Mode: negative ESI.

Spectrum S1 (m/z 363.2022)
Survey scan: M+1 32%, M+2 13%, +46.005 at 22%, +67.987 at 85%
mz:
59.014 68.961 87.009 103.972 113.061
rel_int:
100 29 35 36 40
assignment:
[C2H3O2-] - [C3H3O3-] - [C6H9O2-]
Assignment: Composition C17H31O8-; not identified further. A better scan would help confirm this. Retention 7.2 min. Energy setting: 30.

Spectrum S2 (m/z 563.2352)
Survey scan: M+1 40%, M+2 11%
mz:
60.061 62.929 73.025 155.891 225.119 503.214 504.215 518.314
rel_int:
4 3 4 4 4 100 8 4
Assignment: Neutral losses: C2H4O2 to 503.214. Candidate ion formulas, none certain: C25H39O14- 0.22. Retention 7.2 min. Energy setting: 30.

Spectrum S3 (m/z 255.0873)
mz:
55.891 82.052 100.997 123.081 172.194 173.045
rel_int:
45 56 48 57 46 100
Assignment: Composition C12H15O6-; not identified further. A better scan would help confirm this. The spectrum may be mixed. Retention 7.2 min. Energy setting: 30.

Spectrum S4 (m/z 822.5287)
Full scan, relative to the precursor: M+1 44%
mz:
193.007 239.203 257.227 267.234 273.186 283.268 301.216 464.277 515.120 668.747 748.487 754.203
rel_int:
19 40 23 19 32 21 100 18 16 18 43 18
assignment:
[C9H6O3P-] [C15H27O2-] [C19H29-] - [C18H25O2-] - [C20H29O2-] [C26H40O7-•] - - - -
Assignment: Best ion formula, uncertain: C45H77NO10P-. Retention 7.2 min. Energy setting: 30.

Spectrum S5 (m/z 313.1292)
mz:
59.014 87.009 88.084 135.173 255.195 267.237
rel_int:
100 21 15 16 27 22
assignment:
[C2H3O2-] [C3H3O3-] - - - -
Assignment: Best ion formula, uncertain: C15H21O7-. A better scan would help confirm this. The spectrum may be mixed. Retention 7.2 min. Energy setting: 30.

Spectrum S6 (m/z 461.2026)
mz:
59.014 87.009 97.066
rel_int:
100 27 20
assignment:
[C2H3O2-] [C3H3O3-] [C6H9O-]
Assignment: Composition C21H33O11-; not identified further. A better scan would help confirm this. The spectrum may be mixed. Retention 7.2 min. Energy setting: 30.

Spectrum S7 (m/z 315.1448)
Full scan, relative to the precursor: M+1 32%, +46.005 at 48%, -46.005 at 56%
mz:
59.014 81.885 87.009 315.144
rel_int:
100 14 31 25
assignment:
[C2H3O2-] - [C3H3O3-] [precursor]
Assignment: Composition C15H23O7-; not identified further. A better scan would help confirm this. Retention 7.2 min. Energy setting: 30.

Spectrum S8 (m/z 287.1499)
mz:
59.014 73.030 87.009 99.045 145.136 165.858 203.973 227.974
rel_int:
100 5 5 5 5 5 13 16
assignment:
[C2H3O2-] [C3H5O2-] [C3H3O3-] [C5H7O2-] - - - -
Assignment: Best ion formula, uncertain: C14H23O6-. The spectrum may be mixed. Retention 7.2 min. Energy setting: 30.

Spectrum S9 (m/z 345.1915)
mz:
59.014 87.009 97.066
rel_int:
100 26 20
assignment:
[C2H3O2-] [C3H3O3-] [C6H9O-]
Assignment: Best ion formula, uncertain: C17H29O7-. The spectrum may be mixed. Retention 7.2 min. Energy setting: 30.

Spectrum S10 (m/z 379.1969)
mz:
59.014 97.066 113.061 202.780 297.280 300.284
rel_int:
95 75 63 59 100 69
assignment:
[C2H3O2-] [C6H9O-] [C6H9O2-] - - -
Assignment: Composition C17H31O9-; not identified further. Another ion of the same compound would help confirm this. The spectrum may be mixed. Retention 7.2 min. Energy setting: 30.

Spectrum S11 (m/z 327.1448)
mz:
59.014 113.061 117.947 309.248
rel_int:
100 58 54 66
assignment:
[C2H3O2-] [C6H9O2-] - -
Assignment: Best ion formula, uncertain: C16H23O7-. The spectrum may be mixed. Retention 7.2 min. Energy setting: 30.

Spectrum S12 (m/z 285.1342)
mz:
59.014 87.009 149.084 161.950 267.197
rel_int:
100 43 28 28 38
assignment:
[C2H3O2-] [C3H3O3-] - - -
Assignment: Best ion formula, uncertain: C14H21O6-. The spectrum may be mixed. Retention 7.2 min. Energy setting: 30.

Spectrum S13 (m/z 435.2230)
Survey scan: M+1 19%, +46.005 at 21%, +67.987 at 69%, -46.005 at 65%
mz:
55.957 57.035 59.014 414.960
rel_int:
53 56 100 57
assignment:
- [C3H5O-] [C2H3O2-] -
Assignment: Best ion formula, uncertain: C20H35O10-. Retention 7.2 min. Energy setting: 30.

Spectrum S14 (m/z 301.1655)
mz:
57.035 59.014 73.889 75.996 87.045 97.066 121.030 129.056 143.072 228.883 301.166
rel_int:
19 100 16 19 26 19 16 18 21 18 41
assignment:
[C3H5O-] [C2H3O2-] - - [C4H7O2-] [C6H9O-] [C7H5O2-] [C6H9O3-] [C7H11O3-] - [precursor]
Assignment: Best ion formula, uncertain: C15H25O6-. The spectrum may be mixed. Retention 7.2 min. Energy setting: 30.

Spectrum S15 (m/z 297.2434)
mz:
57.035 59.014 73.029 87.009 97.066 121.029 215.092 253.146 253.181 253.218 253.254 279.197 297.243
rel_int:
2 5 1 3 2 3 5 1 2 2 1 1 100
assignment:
[C3H5O-] [C2H3O2-] [C3H5O2-] [C3H3O3-] [C6H9O-] - - - [C15H25O3-] - [C17H33O-] - [precursor]
Assignment: Ion C18H33O3-, likely [M-H]- of C18H34O3; structure open. The spectrum may be mixed. Retention 7.2 min. Energy setting: 30.

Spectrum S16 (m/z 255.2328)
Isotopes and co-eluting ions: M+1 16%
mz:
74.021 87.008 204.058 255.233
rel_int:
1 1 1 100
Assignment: Composition C16H31O2-; not identified further. Possibly formed in the source. Retention 7.2 min. Energy setting: 30.

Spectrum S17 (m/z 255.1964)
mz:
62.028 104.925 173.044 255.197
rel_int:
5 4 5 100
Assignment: Composition C15H27O3-; not identified further. A better scan would help confirm this. The spectrum may be mixed. Retention 7.2 min. Energy setting: 30.

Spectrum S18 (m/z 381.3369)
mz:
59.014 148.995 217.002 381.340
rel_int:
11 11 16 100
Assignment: Best ion formula, uncertain: C24H45O3-. A better scan would help confirm this. The spectrum may be mixed. Retention 7.2 min. Energy setting: 30.

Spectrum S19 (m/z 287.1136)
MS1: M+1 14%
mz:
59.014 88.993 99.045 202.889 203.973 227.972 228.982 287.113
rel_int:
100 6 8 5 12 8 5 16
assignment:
[C2H3O2-] - [C5H7O2-] - - - - [precursor]
Assignment: Best ion formula, uncertain: C13H19O7-. Retention 7.2 min. Energy setting: 30.

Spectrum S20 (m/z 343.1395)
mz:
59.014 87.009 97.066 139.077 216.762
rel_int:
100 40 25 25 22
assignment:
[C2H3O2-] [C3H3O3-] [C6H9O-] [C8H11O2-] -
Assignment: Best ion formula, uncertain: C16H23O8-. The spectrum may be mixed. Retention 7.2 min. Energy setting: 30.

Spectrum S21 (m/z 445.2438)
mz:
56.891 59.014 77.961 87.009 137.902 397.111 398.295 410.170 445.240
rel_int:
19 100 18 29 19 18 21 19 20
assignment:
- [C2H3O2-] - [C3H3O3-] - - - - [precursor]
Assignment: Best ion formula, uncertain: C22H37O9-. A better scan would help confirm this. The spectrum may be mixed. Retention 7.2 min. Energy setting: 30.

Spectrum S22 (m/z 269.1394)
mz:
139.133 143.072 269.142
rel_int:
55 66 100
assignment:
- [C7H11O3-] [precursor]
Assignment: Best ion formula, uncertain: C14H21O5-. A better scan would help confirm this. The spectrum may be mixed. Retention 7.2 min. Energy setting: 30.

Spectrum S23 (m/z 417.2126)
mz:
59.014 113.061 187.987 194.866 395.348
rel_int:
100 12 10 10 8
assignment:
[C2H3O2-] [C6H9O2-] - - -
Assignment: Composition C20H33O9-; not identified further. A better scan would help confirm this. The spectrum may be mixed. Retention 7.2 min. Energy setting: 30.

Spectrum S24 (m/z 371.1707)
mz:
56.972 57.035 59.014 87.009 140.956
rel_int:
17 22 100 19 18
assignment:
- [C3H5O-] [C2H3O2-] [C3H3O3-] -
Assignment: Best ion formula, uncertain: C18H27O8-. The spectrum may be mixed. Retention 7.2 min. Energy setting: 30.

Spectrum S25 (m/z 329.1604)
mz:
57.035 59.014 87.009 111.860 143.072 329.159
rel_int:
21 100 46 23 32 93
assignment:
[C3H5O-] [C2H3O2-] [C3H3O3-] - [C7H11O3-] [precursor]
Assignment: Best ion formula, uncertain: C16H25O7-. The spectrum may be mixed. Retention 7.2 min. Energy setting: 30.

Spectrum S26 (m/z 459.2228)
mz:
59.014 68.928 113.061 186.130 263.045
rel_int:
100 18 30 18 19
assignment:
[C2H3O2-] - [C6H9O2-] - -
Assignment: Best ion formula, uncertain: C22H35O10-. The spectrum may be mixed. Retention 7.2 min. Energy setting: 30.

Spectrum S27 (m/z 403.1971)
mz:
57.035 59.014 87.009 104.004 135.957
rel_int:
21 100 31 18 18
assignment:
[C3H5O-] [C2H3O2-] [C3H3O3-] - -
Assignment: Composition C19H31O9-; not identified further. A better scan would help confirm this. The spectrum may be mixed. Retention 7.2 min. Energy setting: 30.

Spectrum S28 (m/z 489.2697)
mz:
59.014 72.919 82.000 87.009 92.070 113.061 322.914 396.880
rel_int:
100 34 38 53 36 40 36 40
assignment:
[C2H3O2-] - - [C3H3O3-] - [C6H9O2-] - -
Assignment: Best ion formula, uncertain: C24H41O10-. A better scan would help confirm this. The spectrum may be mixed. Retention 7.2 min. Energy setting: 30.

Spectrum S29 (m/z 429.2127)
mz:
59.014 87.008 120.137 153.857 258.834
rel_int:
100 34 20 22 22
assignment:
[C2H3O2-] [C3H3O3-] - - -
Assignment: Best ion formula, uncertain: C21H33O9-. A better scan would help confirm this. The spectrum may be mixed. Retention 7.2 min. Energy setting: 30.

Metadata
Organism or sample type: Caenorhabditis elegans
Acquired on: Thermo Orbitrap ID-X Tribrid
Preparation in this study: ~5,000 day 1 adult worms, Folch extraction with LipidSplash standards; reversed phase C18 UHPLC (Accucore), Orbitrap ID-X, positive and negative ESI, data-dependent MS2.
This injection: method: negative mode lipidomics, C18; genotype: osm-8(dr170) ptr-23(dr180) double mutant; medium: NGM plates with OP50, 51 mM NaCl; material: whole worms (day 1 adults); time: day 1 adult
Title: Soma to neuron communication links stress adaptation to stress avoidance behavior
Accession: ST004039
